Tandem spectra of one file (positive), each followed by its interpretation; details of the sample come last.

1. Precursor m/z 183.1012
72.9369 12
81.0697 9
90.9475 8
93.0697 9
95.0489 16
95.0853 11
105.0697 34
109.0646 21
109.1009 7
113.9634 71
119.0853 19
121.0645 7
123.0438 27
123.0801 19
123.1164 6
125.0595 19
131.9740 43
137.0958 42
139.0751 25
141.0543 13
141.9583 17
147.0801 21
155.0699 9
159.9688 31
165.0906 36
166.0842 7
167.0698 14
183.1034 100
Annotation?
Losses from the precursor: H2O to 165.0906, 2 H2O to 147.0801, CH2O2 to 137.0958, CH2O2 + H2O to 119.0853. Small ions: 155.0699 C8H11O3+, 141.0543 C7H9O3+, 137.0958 C9H13O+, 125.0595 C7H9O2+, 123.1164 C9H15+, 123.0801 C8H11O+, 123.0438 C7H7O2+, 121.0645 C8H9O+, 119.0853 C9H11+, 109.1009 C8H13+, 109.0646 C7H9O+, 105.0697 C8H9+, 95.0853 C7H11+, 95.0489 C6H7O+, 93.0697 C7H9+, 81.0697 C6H9+. Observed at 2.8 min.

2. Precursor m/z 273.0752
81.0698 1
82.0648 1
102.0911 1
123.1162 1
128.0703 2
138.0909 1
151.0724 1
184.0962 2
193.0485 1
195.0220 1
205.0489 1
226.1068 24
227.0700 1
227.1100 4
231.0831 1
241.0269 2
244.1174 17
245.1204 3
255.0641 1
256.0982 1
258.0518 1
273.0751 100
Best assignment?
Best ion formula, uncertain: C15H13O5+. This scan alone may not settle the call. Observed at 2.8 min.

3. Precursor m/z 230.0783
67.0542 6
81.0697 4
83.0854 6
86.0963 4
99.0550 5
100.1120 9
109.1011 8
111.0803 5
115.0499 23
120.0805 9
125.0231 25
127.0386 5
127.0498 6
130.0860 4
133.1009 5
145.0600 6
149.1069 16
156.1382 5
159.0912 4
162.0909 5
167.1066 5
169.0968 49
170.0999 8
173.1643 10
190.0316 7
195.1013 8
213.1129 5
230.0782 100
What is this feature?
Composition C11H13NNaO3+; not identified further. This ion alone may not settle the call. Observed at 2.9 min.

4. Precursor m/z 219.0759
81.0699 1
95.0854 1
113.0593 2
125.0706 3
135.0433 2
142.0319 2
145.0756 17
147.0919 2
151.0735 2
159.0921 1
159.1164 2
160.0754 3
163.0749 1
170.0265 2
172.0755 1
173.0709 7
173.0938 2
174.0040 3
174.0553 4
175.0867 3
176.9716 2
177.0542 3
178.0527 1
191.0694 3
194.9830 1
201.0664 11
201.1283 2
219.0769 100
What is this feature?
Likely formula C11H10N2O3 ([M+H]+, ion C11H11N2O3+). Observed at 2.9 min.
Fragment ions: 219.0769: C11H11N2O3+ (precursor); 201.0664: C11H9N2O2+; 177.0542: C10H9O3+; 175.0867: C10H11N2O+; 174.0553: C10H8NO2+; 173.0709: C10H9N2O+; 163.0749: C10H11O2+; 160.0754: C10H10NO+; 147.0919: C9H11N2+; 145.0756: C9H9N2+; 135.0433: C8H7O2+

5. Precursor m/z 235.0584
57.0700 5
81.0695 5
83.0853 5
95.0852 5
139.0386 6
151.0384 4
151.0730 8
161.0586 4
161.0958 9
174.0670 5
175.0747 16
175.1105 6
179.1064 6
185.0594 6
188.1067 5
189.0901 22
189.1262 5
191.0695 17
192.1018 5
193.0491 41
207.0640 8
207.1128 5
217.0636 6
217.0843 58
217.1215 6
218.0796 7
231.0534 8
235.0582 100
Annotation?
Best ion formula, uncertain: C12H11O5+. This scan alone may not settle the call. Observed at 2.9 min.

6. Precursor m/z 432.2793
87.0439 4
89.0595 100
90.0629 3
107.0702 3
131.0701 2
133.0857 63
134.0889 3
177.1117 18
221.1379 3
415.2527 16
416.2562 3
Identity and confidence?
Likely Nonaethylene glycol, OCCOCCOCCOCCOCCOCCOCCOCCOCCO (C18H38O10, [M+NH4]+). Likely class: Organooxygen compounds. Observed at 2.9 min.
Fragment ions: 415.2527: C18H39O10+; 177.1117: C8H17O4+ from *CCOCCOCCOCCO; 89.0595: C4H9O2+ from *CCOCCO; 87.0439: C4H7O2+
Structure candidates for C18H38O10 [M+NH4]+, most likely first: Nonaethylene glycol, OCCOCCOCCOCCOCCOCCOCCOCCOCCO, p=0.88; other, p=0.12

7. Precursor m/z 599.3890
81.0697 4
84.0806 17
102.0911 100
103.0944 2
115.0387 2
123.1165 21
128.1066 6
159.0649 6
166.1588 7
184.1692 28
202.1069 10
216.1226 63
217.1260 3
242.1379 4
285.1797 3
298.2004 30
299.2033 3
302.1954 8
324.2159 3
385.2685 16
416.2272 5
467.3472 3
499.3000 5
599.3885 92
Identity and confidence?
Formula candidates: C31H55N2O9+ (score 0.60, explains 97%). If C31H55N2O9+: peaks explained: 499.3000 C25H43N2O8+, 416.2272 C20H34NO8+, 385.2685 C20H37N2O5+, 302.1954 C15H28NO5+, 298.2004 C16H28NO4+, 216.1226 C10H18NO4+, 202.1069 C9H16NO4+, 184.1692 C11H22NO+, 166.1588 C11H20N+, 159.0649 C7H11O4+, 128.1066 C7H14NO+, 123.1165 C9H15+, 102.0911 C5H12NO+, 84.0806 C5H10N+, 81.0697 C6H9+. Observed at 2.9 min.

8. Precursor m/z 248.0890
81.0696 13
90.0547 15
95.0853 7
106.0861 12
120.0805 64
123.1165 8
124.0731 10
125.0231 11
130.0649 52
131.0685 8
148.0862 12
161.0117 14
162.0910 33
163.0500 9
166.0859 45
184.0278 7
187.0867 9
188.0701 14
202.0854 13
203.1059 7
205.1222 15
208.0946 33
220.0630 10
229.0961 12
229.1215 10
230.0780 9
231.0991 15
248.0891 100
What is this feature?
Best ion formula, uncertain: C11H15NNaO4+. Observed at 2.9 min.
Fragment ions: 248.0891: C11H15NNaO4+ (precursor); 230.0780: C11H13NNaO3+; 188.0701: C11H10NO2+; 166.0859: C9H12NO2+; 162.0910: C10H12NO+; 130.0649: C9H8N+; 125.0231: C6H5O3+; 124.0731: C5H11NNaO+; 123.1165: C9H15+; 120.0805: C8H10N+; 106.0861: C4H12NO2+; 95.0853: C7H11+; 90.0547: C3H8NO2+; 81.0696: C6H9+

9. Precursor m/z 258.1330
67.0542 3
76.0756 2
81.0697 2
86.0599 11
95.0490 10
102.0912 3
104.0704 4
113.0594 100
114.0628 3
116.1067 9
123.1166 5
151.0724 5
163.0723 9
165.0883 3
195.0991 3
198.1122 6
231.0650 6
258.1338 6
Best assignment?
Best ion formula, uncertain: C12H20NO5+. Observed at 2.9 min.
Fragment ions: 258.1338: C12H20NO5+ (precursor); 198.1122: C10H16NO3+; 123.1166: C9H15+; 116.1067: C6H14NO+; 113.0594: C6H9O2+; 104.0704: C4H10NO2+; 95.0490: C6H7O+; 86.0599: C4H8NO+

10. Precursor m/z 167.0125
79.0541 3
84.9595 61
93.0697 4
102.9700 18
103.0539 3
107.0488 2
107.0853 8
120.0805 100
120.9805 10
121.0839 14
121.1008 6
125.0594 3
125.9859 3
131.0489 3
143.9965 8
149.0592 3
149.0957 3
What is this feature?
Likely calcium adduct ion: CaC5H7N2O2+. This scan alone may not settle the call. Observed at 2.9 min.

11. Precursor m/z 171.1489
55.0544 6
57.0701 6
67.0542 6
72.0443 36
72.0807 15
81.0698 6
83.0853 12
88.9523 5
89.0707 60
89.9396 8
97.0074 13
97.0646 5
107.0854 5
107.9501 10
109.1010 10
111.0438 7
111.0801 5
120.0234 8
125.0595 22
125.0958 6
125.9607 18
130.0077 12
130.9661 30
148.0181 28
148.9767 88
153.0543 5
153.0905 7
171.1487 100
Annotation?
Best ion formula, uncertain: C9H19N2O+. Observed at 2.9 min.

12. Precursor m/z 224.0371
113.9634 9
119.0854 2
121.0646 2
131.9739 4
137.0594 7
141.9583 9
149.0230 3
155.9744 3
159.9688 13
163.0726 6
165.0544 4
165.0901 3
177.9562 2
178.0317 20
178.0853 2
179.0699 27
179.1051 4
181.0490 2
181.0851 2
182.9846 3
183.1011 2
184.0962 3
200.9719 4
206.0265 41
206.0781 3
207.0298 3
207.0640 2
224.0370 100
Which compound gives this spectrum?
Best ion formula, uncertain: C10H10NO3S+. This ion alone may not settle the call. Observed at 2.9 min.
Fragment ions: 224.0370: C10H10NO3S+ (precursor); 206.0265: C10H8NO2S+; 178.0317: C9H8NOS+; 165.0544: C9H9O3+; 149.0230: C8H5O3+; 141.9583: C4NO3S+; 137.0594: C8H9O2+; 131.9739: C3H2NO3S+; 121.0646: C8H9O+; 113.9634: C3NO2S+

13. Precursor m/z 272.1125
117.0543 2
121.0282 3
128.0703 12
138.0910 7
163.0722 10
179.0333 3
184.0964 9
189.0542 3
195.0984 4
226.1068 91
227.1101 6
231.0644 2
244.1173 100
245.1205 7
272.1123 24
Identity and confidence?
Best ion formula, uncertain: C12H18NO6+. This scan alone may not settle the call. Observed at 2.9 min.
Fragment ions: 272.1123: C12H18NO6+ (precursor); 244.1173: C11H18NO5+; 226.1068: C11H16NO4+; 184.0964: C9H14NO3+; 138.0910: C8H12NO+; 128.0703: C6H10NO2+

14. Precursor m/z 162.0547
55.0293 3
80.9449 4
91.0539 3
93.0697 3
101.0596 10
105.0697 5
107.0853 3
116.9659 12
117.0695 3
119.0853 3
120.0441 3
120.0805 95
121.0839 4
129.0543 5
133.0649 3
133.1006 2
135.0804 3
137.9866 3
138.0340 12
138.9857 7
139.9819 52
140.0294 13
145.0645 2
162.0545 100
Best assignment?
Best ion formula, uncertain: C9H8NO2+. This scan alone may not settle the call. Some main peaks are unassigned, so the spectrum may be mixed. Observed at 3.0 min.

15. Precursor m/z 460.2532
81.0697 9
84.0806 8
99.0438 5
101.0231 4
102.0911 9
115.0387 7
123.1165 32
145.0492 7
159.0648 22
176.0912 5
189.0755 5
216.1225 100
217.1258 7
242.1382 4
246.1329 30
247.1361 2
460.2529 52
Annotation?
Best ion formula, uncertain: C22H38NO9+. Observed at 3.0 min.
Fragment ions: 460.2529: C22H38NO9+ (precursor); 246.1329: C11H20NO5+; 216.1225: C10H18NO4+; 189.0755: C8H13O5+; 176.0912: C7H14NO4+; 159.0648: C7H11O4+; 145.0492: C6H9O4+; 123.1165: C9H15+; 115.0387: C5H7O3+; 102.0911: C5H12NO+; 101.0231: C4H5O3+; 99.0438: C5H7O2+; 84.0806: C5H10N+; 81.0697: C6H9+

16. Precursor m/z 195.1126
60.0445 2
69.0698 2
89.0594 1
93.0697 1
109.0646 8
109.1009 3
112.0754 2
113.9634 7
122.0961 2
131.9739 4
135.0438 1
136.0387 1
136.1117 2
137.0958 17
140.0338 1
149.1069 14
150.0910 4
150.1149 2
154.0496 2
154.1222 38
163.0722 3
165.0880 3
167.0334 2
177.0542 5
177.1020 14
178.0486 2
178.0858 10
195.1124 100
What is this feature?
Best ion formula, uncertain: C10H15N2O2+. Observed at 3.0 min.
Fragment ions: 195.1124: C10H15N2O2+ (precursor); 178.0858: C10H12NO2+; 177.1020: C10H13N2O+; 150.0910: C9H12NO+; 149.1069: C9H13N2+; 137.0958: C9H13O+; 136.1117: C9H14N+; 122.0961: C8H12N+; 112.0754: C6H10NO+; 109.1009: C8H13+; 109.0646: C7H9O+; 60.0445: C2H6NO+

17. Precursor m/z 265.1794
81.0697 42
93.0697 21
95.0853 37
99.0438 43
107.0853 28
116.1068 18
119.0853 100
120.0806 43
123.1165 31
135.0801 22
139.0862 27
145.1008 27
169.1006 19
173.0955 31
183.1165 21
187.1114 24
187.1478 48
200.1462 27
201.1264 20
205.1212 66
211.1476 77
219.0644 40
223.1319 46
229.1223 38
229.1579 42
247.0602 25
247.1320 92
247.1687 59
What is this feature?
Losses from the precursor: H2O to 247.1687, 2 H2O to 229.1579, C3H6 to 223.1319, 3 H2O to 211.1476. Small ions: 145.1008 C11H13+, 135.0801 C9H11O+, 123.1165 C9H15+, 119.0853 C9H11+, 116.1068 C6H14NO+, 107.0853 C8H11+, 99.0438 C5H7O2+, 95.0853 C7H11+, 93.0697 C7H9+, 81.0697 C6H9+. Observed at 3.0 min.

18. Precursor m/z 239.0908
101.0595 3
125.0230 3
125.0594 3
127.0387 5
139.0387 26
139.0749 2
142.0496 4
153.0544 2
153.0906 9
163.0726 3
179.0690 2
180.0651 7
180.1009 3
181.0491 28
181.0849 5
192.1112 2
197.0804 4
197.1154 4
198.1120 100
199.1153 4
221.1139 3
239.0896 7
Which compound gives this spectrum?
Likely formula C12H14O5 ([M+H]+, ion C12H15O5+). Some main peaks are unassigned, so the spectrum may be mixed. Observed at 3.0 min.

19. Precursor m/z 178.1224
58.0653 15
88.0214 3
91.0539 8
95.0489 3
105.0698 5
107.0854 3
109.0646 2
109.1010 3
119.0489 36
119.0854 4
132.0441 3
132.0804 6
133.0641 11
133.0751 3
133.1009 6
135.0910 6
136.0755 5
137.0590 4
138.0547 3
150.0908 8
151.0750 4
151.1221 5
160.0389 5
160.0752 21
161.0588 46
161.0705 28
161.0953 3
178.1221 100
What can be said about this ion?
Composition C11H16NO+; not identified further. Observed at 3.0 min.

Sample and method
Source: Alternaria
MS platform: Q Exactive
Time: 3 weeks
Material: fungal culture extract
Method: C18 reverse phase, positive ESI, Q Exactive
Extract: ethyl acetate
Project: Chemical and Genetic Fungal Diversity
